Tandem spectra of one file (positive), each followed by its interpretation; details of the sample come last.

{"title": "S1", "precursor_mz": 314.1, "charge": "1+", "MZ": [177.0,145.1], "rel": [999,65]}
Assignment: Likely feruloyltyramine, COc1cc(C=CC(=O)NCCc2ccc(O)cc2)ccc1O or a close isomer (C18H19NO4, [M+H]+). This scan alone may not settle the call. RT 1569 s. Energy setting: 35.
Structure candidates for C18H19NO4 [M+H]+, most likely first: feruloyltyramine, COc1cc(C=CC(=O)NCCc2ccc(O)cc2)ccc1O 0.16 | COc1ccc(C=CC(=O)NCCc2ccc(O)cc2)cc1O 0.04 | none of these 0.80

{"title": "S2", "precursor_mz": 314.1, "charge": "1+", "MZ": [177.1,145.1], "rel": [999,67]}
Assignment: Tentative composition C18H20NO4+. This scan alone may not settle the call. RT 1571 s. Energy setting: 35.

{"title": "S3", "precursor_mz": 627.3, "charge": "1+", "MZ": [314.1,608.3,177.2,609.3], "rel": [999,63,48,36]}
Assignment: Likely feruloyltyramine, COc1cc(C=CC(=O)NCCc2ccc(O)cc2)ccc1O or a close isomer (C18H19NO4, [2M+H]+). This ion alone may not settle the call. RT 1571 s. Energy setting: 35.

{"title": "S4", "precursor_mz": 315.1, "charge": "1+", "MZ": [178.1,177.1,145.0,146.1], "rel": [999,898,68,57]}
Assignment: Tentative composition C18H20NO4+. What was isolated is the M+1 isotope of that ion. RT 1571 s. Energy setting: 35.

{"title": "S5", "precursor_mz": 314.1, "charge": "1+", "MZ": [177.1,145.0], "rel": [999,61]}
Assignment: Tentative composition C18H20NO4+. This scan alone may not settle the call. RT 1573 s. Energy setting: 35.

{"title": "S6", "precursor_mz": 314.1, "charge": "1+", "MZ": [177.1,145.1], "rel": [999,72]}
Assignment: Tentative composition C18H20NO4+. This scan alone may not settle the call. RT 1574 s. Energy setting: 35.

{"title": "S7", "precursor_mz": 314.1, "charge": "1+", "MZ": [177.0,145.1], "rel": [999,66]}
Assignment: Tentative composition C18H20NO4+. This scan alone may not settle the call. RT 1576 s. Energy setting: 35.

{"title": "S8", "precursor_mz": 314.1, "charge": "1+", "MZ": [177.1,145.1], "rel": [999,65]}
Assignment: Tentative composition C18H20NO4+. This scan alone may not settle the call. RT 1578 s. Energy setting: 35.

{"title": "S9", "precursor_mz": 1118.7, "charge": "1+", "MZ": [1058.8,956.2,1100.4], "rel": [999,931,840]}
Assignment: Tentative composition C60H96N9O11+. This ion alone may not settle the call. RT 1600 s. Energy setting: 35.

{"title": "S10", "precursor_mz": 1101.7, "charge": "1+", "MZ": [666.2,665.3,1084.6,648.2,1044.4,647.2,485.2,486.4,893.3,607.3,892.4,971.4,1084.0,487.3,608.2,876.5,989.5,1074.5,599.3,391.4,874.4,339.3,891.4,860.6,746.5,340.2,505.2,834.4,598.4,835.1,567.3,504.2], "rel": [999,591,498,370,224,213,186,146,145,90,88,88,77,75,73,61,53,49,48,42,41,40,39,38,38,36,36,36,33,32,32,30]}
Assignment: [M+H]+ of C60H92N8O11; a weak lead is Aureobasidin A, CCC(C)C1NC(=O)C2CCCN2C(=O)C(Cc2ccccc2)N(C)C(=O)C(Cc2ccccc2)NC(=O)C(C(C)C)N(C)C(=O)C(C(C)CC)OC(=O)C(C(C)(C)O)N(C)C(=O)C(CC(C)C)NC(=O)C(C(C)C)N(C)C1=O or something close to it. This scan alone may not settle the call. RT 1604 s. Energy setting: 35.
Structure candidates for C60H92N8O11 [M+H]+, most likely first: Aureobasidin A, CCC(C)C1NC(=O)C2CCCN2C(=O)C(Cc2ccccc2)N(C)C(=O)C(Cc2ccccc2)NC(=O)C(C(C)C)N(C)C(=O)C(C(C)CC)OC(=O)C(C(C)(C)O)N(C)C(=O)C(CC(C)C)NC(=O)C(C(C)C)N(C)C1=O 0.52 | CCC(C)C1OC(=O)C(C(C)(C)O)N(C)C(=O)C(CC(C)C)NC(=O)C(C(C)C)N(C)C(=O)C(CC(C)C)NC(=O)C2CCCN2C(=O)C(Cc2ccccc2)N(C)C(=O)C(Cc2ccccc2)NC(=O)C(C(C)C)N(C)C1=O 0.07 | CCC(C)C1NC(=O)C2CCCN2C(=O)C(Cc2ccccc2)N(C)C(=O)C(Cc2ccccc2)NC(=O)C(C(C)C)N(C)C(=O)C(C(C)CC)OC(=O)C(C(O)CC)N(C)C(=O)C(CC(C)C)NC(=O)C(C(C)C)N(C)C1=O 0.03 | none of these 0.38

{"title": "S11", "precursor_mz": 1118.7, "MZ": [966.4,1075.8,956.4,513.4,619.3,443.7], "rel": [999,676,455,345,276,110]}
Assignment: Tentative composition C60H96N9O11+. This ion alone may not settle the call. RT 1614 s. Energy setting: 35.

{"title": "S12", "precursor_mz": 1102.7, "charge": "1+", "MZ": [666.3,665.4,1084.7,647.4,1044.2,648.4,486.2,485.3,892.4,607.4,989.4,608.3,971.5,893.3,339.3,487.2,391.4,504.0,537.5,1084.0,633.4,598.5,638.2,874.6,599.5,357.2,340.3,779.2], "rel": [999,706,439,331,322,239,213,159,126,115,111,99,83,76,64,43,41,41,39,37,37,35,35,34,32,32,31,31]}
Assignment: [M+H]+ of C60H92N8O11; a weak lead is Aureobasidin A, CCC(C)C1NC(=O)C2CCCN2C(=O)C(Cc2ccccc2)N(C)C(=O)C(Cc2ccccc2)NC(=O)C(C(C)C)N(C)C(=O)C(C(C)CC)OC(=O)C(C(C)(C)O)N(C)C(=O)C(CC(C)C)NC(=O)C(C(C)C)N(C)C1=O or something close to it. What was isolated is the M+1 isotope of that ion. RT 1620 s. Energy setting: 35.

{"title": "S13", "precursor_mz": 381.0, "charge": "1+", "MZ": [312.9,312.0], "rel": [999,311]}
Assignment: Likely inorganic or metal-containing ion. This scan alone may not settle the call. RT 1637 s. Energy setting: 35.

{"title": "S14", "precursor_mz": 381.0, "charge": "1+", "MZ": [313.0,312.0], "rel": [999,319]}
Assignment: Likely inorganic or metal-containing ion. This scan alone may not settle the call. RT 1639 s. Energy setting: 35.

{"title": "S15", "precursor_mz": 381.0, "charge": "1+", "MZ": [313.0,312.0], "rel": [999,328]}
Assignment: Likely inorganic or metal-containing ion. This scan alone may not settle the call. RT 1640 s. Energy setting: 35.

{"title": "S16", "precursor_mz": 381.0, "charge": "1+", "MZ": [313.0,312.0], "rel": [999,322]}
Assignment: Likely inorganic or metal-containing ion. This scan alone may not settle the call. RT 1642 s. Energy setting: 35.

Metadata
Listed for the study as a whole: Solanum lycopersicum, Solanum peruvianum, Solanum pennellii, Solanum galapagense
Acquired on: LTQ-FT (Thermo Fisher Scientific)
Sample: tissue: fruit; organism: Solanum habrochaites; cultivar: LA1777
Data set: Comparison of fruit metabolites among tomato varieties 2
